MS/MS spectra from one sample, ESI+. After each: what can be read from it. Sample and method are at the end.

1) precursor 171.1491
{55.0548, 105} [C4H7+]
{57.0705, 23}
{69.0706, 48} [C5H9+]
{72.0450, 898} [C3H6NO+ (loss of C6H13N)]
{73.0291, 35}
{83.0861, 271} [C6H11+ (loss of C3H8N2O)]
{89.0714, 999} [C3H9N2O+ (loss of C6H10)]
{143.0855, 35}
{148.9767, 53}
{156.0938, 93}
{171.1493, 899} [C9H19N2O+ precursor]
Assignment: C9H19N2O+; most likely C9H18N2O as [M+H]+. No structure assigned. Retention time: 675 s.
Possible structures for C9H18N2O [M+H]+ (probability): 3-Cyclohexyl-1,1-dimethylurea, CN(C)C(=O)NC1CCCCC1 0.28 | not listed 0.72

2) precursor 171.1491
{55.0549, 95} [C4H7+]
{69.0705, 26}
{72.0450, 911} [C3H6NO+ (loss of C6H13N)]
{83.0861, 250} [C6H11+ (loss of C3H8N2O)]
{89.0714, 999} [C3H9N2O+ (loss of C6H10)]
{143.0862, 54}
{148.9778, 66}
{156.0933, 147}
{171.1493, 949} [C9H19N2O+ precursor]
Assignment: C9H19N2O+; most likely C9H18N2O as [M+H]+. No structure assigned. Retention time: 657 s.
Possible structures for C9H18N2O [M+H]+ (probability): 3-Cyclohexyl-1,1-dimethylurea, CN(C)C(=O)NC1CCCCC1 0.28 | not listed 0.72

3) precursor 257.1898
{69.0705, 158} [C5H9+]
{81.0705, 165} [C6H9+]
{95.0860, 157} [C7H11+]
{97.0653, 95} [C6H9O+]
{105.0701, 127} [C8H9+]
{107.0858, 101} [C8H11+]
{119.0858, 323} [C9H11+]
{121.1015, 242} [C9H13+]
{131.0858, 88} [C10H11+]
{133.1012, 204} [C10H13+]
{140.0685, 115}
{143.0857, 245} [C11H11+]
{145.1017, 221} [C11H13+]
{157.1012, 488} [C12H13+]
{158.1091, 167} [C12H14+•]
{159.1169, 412} [C12H15+ (loss of C6H10O)]
{161.1323, 97} [C12H17+ (loss of C6H8O)]
{169.1010, 313} [C13H13+ (loss of C5H12O)]
{171.1169, 310} [C13H15+ (loss of C5H10O)]
{173.1327, 524} [C13H17+ (loss of C5H8O)]
{181.1003, 88}
{183.1170, 229} [C14H15+ (loss of C4H10O)]
{187.1120, 160} [C13H15O+ (loss of C5H10)]
{196.1252, 104} [C15H16+•]
{197.0968, 254}
{197.1325, 253} [C15H17+ (loss of C3H8O)]
{199.1119, 243} [C14H15O+ (loss of C4H10)]
{199.1486, 271} [C15H19+ (loss of C3H6O)]
{201.1275, 185} [C14H17O+ (loss of C4H8)]
{211.1476, 589}
{213.1635, 179} [C16H21+ (loss of C2H4O)]
{215.1788, 229}
{224.1189, 154}
{239.1427, 219}
{239.1790, 164} [C18H23+ (loss of H2O)]
{257.1901, 999} [C18H25O+ precursor]
Assignment: Ion formula C18H25O+; adduct and structure open. Retention time: 655 s.

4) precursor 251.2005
{55.0548, 112} [C4H7+]
{57.0340, 119} [C3H5O+]
{57.0704, 184} [C4H9+]
{58.9386, 54}
{59.0498, 436} [C3H7O+]
{67.0548, 326} [C5H7+]
{69.0704, 191} [C5H9+]
{79.0547, 204} [C6H7+]
{81.0705, 739} [C6H9+]
{83.0858, 71} [C6H11+]
{85.0652, 134} [C5H9O+]
{93.0702, 231} [C7H9+]
{95.0495, 96} [C6H7O+]
{95.0859, 876} [C7H11+]
{97.0651, 77} [C6H9O+]
{97.1015, 68} [C7H13+]
{98.9846, 999}
{105.0703, 117} [C8H9+]
{107.0861, 306} [C8H11+]
{109.1016, 472} [C8H13+]
{121.1013, 260} [C9H13+]
{123.1168, 198} [C9H15+]
{133.1012, 83} [C10H13+]
{135.0806, 86} [C9H11O+]
{135.1164, 167} [C10H15+]
{139.9129, 61}
{145.1012, 68}
{149.0965, 107} [C10H13O+]
{149.1323, 87} [C11H17+]
{173.1325, 62} [C13H17+ (loss of C3H10O2)]
{191.1793, 99} [C14H23+ (loss of C2H4O2)]
{215.1785, 68}
{224.2184, 83}
{233.1880, 113}
{251.1997, 170} [C16H27O2+ precursor]
Assignment: Ion formula C16H27O2+; adduct and structure open. Likely class: Fatty Acyls. Retention time: 650 s.

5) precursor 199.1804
{55.0548, 42} [C4H7+]
{56.9655, 23}
{57.0702, 21}
{69.0704, 44} [C5H9+]
{72.0449, 49} [C3H6NO+]
{74.0970, 999} [C4H12N+]
{81.0703, 21}
{83.0861, 81} [C6H11+]
{93.0701, 23}
{100.0760, 263} [C5H10NO+ (loss of C6H13N)]
{105.0705, 22}
{107.0858, 28}
{119.0859, 37}
{143.0858, 75}
{156.0933, 33}
{157.1011, 159}
{171.1168, 93}
{184.1237, 30}
{199.1801, 229} [C11H23N2O+ precursor]
Assignment: Tentatively 3-cyclohexyl-1,1-diethylurea, CCN(CC)C(=O)NC1CCCCC1 or a related isomer (C11H22N2O, [M+H]+). Retention time: 660 s.
Possible structures for C11H22N2O [M+H]+ (probability): 3-cyclohexyl-1,1-diethylurea, CCN(CC)C(=O)NC1CCCCC1 0.27 | not listed 0.73

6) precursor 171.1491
{55.0549, 129} [C4H7+]
{69.0704, 49} [C5H9+]
{72.0450, 850} [C3H6NO+ (loss of C6H13N)]
{83.0861, 265} [C6H11+ (loss of C3H8N2O)]
{89.0715, 999} [C3H9N2O+ (loss of C6H10)]
{143.0860, 39}
{148.9773, 58}
{156.0934, 93}
{171.1492, 879} [C9H19N2O+ precursor]
Assignment: C9H19N2O+; most likely C9H18N2O as [M+H]+. No structure assigned. Retention time: 652 s.
Possible structures for C9H18N2O [M+H]+ (probability): 3-Cyclohexyl-1,1-dimethylurea, CN(C)C(=O)NC1CCCCC1 0.28 | not listed 0.72

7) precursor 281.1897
{55.0550, 86} [C4H7+]
{57.0707, 107} [C4H9+]
{67.0548, 121} [C5H7+]
{69.0705, 148} [C5H9+]
{73.0474, 162}
{81.0706, 223} [C6H9+]
{83.0861, 198} [C6H11+]
{91.0579, 220}
{95.0858, 170} [C7H11+]
{105.0705, 124} [C8H9+]
{107.0858, 126} [C8H11+]
{109.1015, 185} [C8H13+]
{119.0856, 208} [C9H11+]
{121.1017, 118} [C9H13+]
{131.0855, 85} [C10H11+]
{133.1013, 117} [C10H13+]
{145.1019, 94} [C11H13+]
{147.1169, 77} [C11H15+]
{157.1002, 71}
{159.0802, 102} [C11H11O+]
{161.0961, 72} [C11H13O+]
{169.1001, 75}
{173.0961, 91} [C12H13O+]
{173.1324, 83} [C13H17+]
{183.1171, 116} [C14H15+ (loss of C6H10O)]
{197.1331, 207} [C15H17+ (loss of C5H8O)]
{199.1469, 95}
{207.1166, 90} [C16H15+ (loss of C4H10O)]
{211.1116, 185} [C15H15O+ (loss of C5H10)]
{225.1275, 224} [C16H17O+ (loss of C4H8)]
{239.1408, 110}
{253.1935, 95}
{263.1790, 114}
{265.0204, 86}
{266.9993, 381}
{281.1896, 999} [C20H25O+ precursor]
Assignment: Ion formula C20H25O+; adduct and structure open. Retention time: 671 s.

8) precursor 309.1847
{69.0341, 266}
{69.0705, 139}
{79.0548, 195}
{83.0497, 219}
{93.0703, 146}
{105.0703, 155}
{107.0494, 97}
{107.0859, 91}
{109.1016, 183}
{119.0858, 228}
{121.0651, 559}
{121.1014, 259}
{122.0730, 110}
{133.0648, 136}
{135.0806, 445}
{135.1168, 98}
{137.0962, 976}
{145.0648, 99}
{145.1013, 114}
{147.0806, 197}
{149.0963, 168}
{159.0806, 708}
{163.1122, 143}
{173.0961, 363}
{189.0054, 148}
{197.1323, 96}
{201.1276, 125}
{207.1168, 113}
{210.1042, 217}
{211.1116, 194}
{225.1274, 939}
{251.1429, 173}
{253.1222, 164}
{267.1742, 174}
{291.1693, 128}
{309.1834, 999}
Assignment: Neutral losses: C2H2O to 267.1742, C4H8 to 253.1222. Ranked ion formulas (unconfirmed): C21H25O2+ 0.89. If C21H25O2+: peaks explained: 267.1742 C19H23O+, 253.1222 C17H17O2+, 251.1429 C18H19O+, 225.1274 C16H17O+, 211.1116 C15H15O+, 207.1168 C16H15+, 201.1276 C14H17O+, 197.1323 C15H17+, 173.0961 C12H13O+, 163.1122 C11H15O+, 159.0806 C11H11O+, 149.0963 C10H13O+, 147.0806 C10H11O+, 145.1013 C11H13+, 145.0648 C10H9O+, 137.0962 C9H13O+, 135.1168 C10H15+, 135.0806 C9H11O+, 133.0648 C9H9O+, 121.1014 C9H13+, 121.0651 C8H9O+, 119.0858 C9H11+, 109.1016 C8H13+, 107.0859 C8H11+, 107.0494 C7H7O+, 105.0703 C8H9+, 93.0703 C7H9+, 83.0497 C5H7O+, 79.0548 C6H7+, 69.0705 C5H9+, 69.0341 C4H5O+. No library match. Retention time: 681 s.

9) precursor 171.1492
{55.0549, 115} [C4H7+]
{69.0703, 47} [C5H9+]
{72.0450, 869} [C3H6NO+ (loss of C6H13N)]
{83.0860, 230} [C6H11+ (loss of C3H8N2O)]
{89.0714, 999} [C3H9N2O+ (loss of C6H10)]
{143.0853, 27}
{148.9767, 44}
{156.0933, 38}
{171.1492, 877} [C9H19N2O+ precursor]
Assignment: C9H19N2O+; most likely C9H18N2O as [M+H]+. No structure assigned. Retention time: 686 s.
Possible structures for C9H18N2O [M+H]+ (probability): 3-Cyclohexyl-1,1-dimethylurea, CN(C)C(=O)NC1CCCCC1 0.28 | not listed 0.72

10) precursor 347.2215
{69.0704, 30}
{81.0702, 47} [C6H9+]
{83.0861, 23}
{95.0857, 60} [C7H11+]
{107.0856, 27}
{109.1012, 41} [C8H13+]
{119.0863, 28}
{121.1011, 44} [C9H13+]
{125.0968, 31}
{133.1010, 22}
{135.0805, 102} [C9H11O+]
{135.1166, 23}
{145.1006, 43} [C11H13+]
{147.1168, 24}
{149.1326, 23}
{153.0910, 23}
{159.0807, 20}
{165.0909, 288} [C10H13O2+]
{169.1561, 23}
{173.0958, 79} [C12H13O+]
{177.1270, 24}
{177.1648, 21}
{187.1113, 32}
{190.0983, 29}
{191.1066, 374} [C12H15O2+]
{205.1222, 999} [C13H17O2+]
{217.1216, 53}
{219.1380, 120} [C14H19O2+]
{221.1443, 36}
{221.1671, 36}
{233.1530, 27}
{311.2029, 28}
{329.2104, 42}
{347.2177, 34}
Assignment: C21H31O4+; most likely C21H30O4 as [M+H]+. No structure assigned. Retention time: 687 s.
Possible structures for C21H30O4 [M+H]+ (probability): COc1c(C)cc2c(c1O)C(C)CCC2C(C)CCC=C(C)C(=O)O (in silico) 0.06 | 7'-carboxy-alpha-tocotrienol, CC(=CCCC1(C)CCc2c(C)c(O)c(C)c(C)c2O1)CCC(=O)O 0.05 | COC(=O)C1(C)CCCC2(C)c3cc(OC)cc(CCO)c3CCC12 0.04 | COC(=O)C12CCCC(C)(C)C1CCc1cc(C(C)C)c(O)c(O)c12 0.03 | not listed 0.82

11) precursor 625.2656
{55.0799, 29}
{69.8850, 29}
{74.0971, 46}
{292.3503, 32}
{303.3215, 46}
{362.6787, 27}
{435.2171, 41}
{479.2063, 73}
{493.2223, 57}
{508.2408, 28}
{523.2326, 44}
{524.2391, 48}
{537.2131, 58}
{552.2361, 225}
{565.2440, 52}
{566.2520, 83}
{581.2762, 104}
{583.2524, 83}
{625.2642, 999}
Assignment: Tentative composition C35H37N4O7+. A better scan would help confirm this. Retention time: 676 s.

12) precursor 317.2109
{67.0546, 203} [C5H7+]
{69.0706, 246} [C5H9+]
{81.0703, 480} [C6H9+]
{93.0704, 418} [C7H9+]
{95.0497, 229} [C6H7O+]
{95.0861, 490} [C7H11+]
{99.0442, 212} [C5H7O2+]
{105.0700, 244} [C8H9+]
{107.0859, 999} [C8H11+]
{109.0653, 256} [C7H9O+]
{109.1014, 669} [C8H13+]
{119.0858, 383} [C9H11+]
{121.1016, 498} [C9H13+]
{131.0853, 204} [C10H11+]
{133.1013, 473} [C10H13+]
{135.0806, 557} [C9H11O+]
{135.1168, 488} [C10H15+]
{143.0853, 215} [C11H11+]
{145.1011, 531} [C11H13+]
{149.1323, 210} [C11H17+]
{153.0909, 383} [C9H13O2+]
{157.1009, 306} [C12H13+]
{159.1168, 571} [C12H15+]
{161.0961, 513} [C11H13O+]
{165.1279, 219} [C11H17O+]
{171.1168, 288} [C13H15+]
{173.1327, 342} [C13H17+]
{183.1163, 196}
{185.1325, 289} [C14H17+]
{197.1317, 211}
{199.1474, 388}
{203.1426, 209} [C14H19O+]
{259.1686, 214}
{281.1913, 267} [C20H25O+ (loss of 2 H2O)]
{299.2003, 665}
{317.2108, 856} [C20H29O3+ precursor]
Assignment: C20H29O3+; most likely C20H28O3 as [M+H]+. No structure assigned. Retention time: 671 s.

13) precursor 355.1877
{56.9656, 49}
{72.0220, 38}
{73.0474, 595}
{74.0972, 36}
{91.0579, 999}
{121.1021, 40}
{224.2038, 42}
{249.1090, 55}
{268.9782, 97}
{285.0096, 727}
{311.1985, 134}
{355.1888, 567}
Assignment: Reads as siloxane background ion. Retention time: 651 s.

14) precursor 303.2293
{67.0548, 101} [C5H7+]
{69.0705, 104} [C5H9+]
{81.0702, 104} [C6H9+]
{93.0702, 99} [C7H9+]
{95.0496, 87} [C6H7O+]
{95.0858, 192} [C7H11+]
{105.0701, 95} [C8H9+]
{107.0858, 109} [C8H11+]
{109.0653, 51} [C7H9O+]
{109.1014, 68} [C8H13+]
{119.0852, 91} [C9H11+]
{121.1019, 105} [C9H13+]
{123.0808, 361} [C8H11O+]
{131.0850, 76} [C10H11+]
{133.1015, 115} [C10H13+]
{135.1169, 117} [C10H15+]
{137.0957, 82} [C9H13O+]
{145.1011, 85} [C11H13+]
{147.0803, 85}
{147.1168, 84} [C11H15+]
{151.0755, 424}
{157.1014, 64}
{159.1173, 63} [C12H15+]
{161.0958, 121}
{171.1174, 57}
{173.0977, 58}
{173.1316, 53}
{179.1063, 68}
{189.1270, 176}
{203.1052, 48} [C11H16NaO2+]
{207.1375, 195}
{210.0099, 53}
{229.1219, 75}
{285.1850, 119}
{303.2297, 999} [C18H32NaO2+ precursor]
Assignment: Ion formula C18H32NaO2+; adduct and structure open. Another ion of the same compound would help confirm this. Retention time: 681 s.

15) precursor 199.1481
{55.0549, 26} [C4H7+]
{56.9655, 44}
{69.0705, 43} [C5H9+]
{72.0449, 28}
{74.0970, 581}
{79.0545, 12}
{81.0704, 13}
{83.0859, 39} [C6H11+]
{91.0545, 19}
{93.0704, 77} [C7H9+]
{100.0761, 170}
{105.0701, 69} [C8H9+ (loss of C7H10)]
{107.0860, 52} [C8H11+ (loss of C7H8)]
{119.0855, 96} [C9H11+ (loss of C6H8)]
{129.0701, 29} [C10H9+ (loss of C5H10)]
{142.0778, 44}
{143.0855, 148} [C11H11+ (loss of C4H8)]
{145.1017, 15}
{156.0930, 53}
{157.1012, 423} [C12H13+ (loss of C3H6)]
{169.1010, 20}
{170.1092, 34}
{171.1168, 161} [C13H15+ (loss of C2H4)]
{184.0879, 21}
{184.1249, 72} [C14H16+•]
{199.1482, 999} [C15H19+ precursor]
Assignment: Ion formula C15H19+; adduct and structure open. Retention time: 666 s.

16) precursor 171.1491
{55.0549, 114} [C4H7+]
{69.0704, 40}
{72.0450, 948} [C3H6NO+ (loss of C6H13N)]
{83.0860, 272} [C6H11+ (loss of C3H8N2O)]
{89.0714, 999} [C3H9N2O+ (loss of C6H10)]
{107.0859, 20}
{130.9666, 26}
{143.0858, 32}
{148.9771, 64}
{156.0937, 100}
{171.1492, 993} [C9H19N2O+ precursor]
Assignment: C9H19N2O+; most likely C9H18N2O as [M+H]+. No structure assigned. Retention time: 663 s.
Possible structures for C9H18N2O [M+H]+ (probability): 3-Cyclohexyl-1,1-dimethylurea, CN(C)C(=O)NC1CCCCC1 0.28 | not listed 0.72

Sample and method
Organism: Synechococcus elongatus PCC 7942
Acquired on: Q Exactive HF
Extract: solid phase extraction
Material: culture supernatant
Setting: shaking flask culture
Study: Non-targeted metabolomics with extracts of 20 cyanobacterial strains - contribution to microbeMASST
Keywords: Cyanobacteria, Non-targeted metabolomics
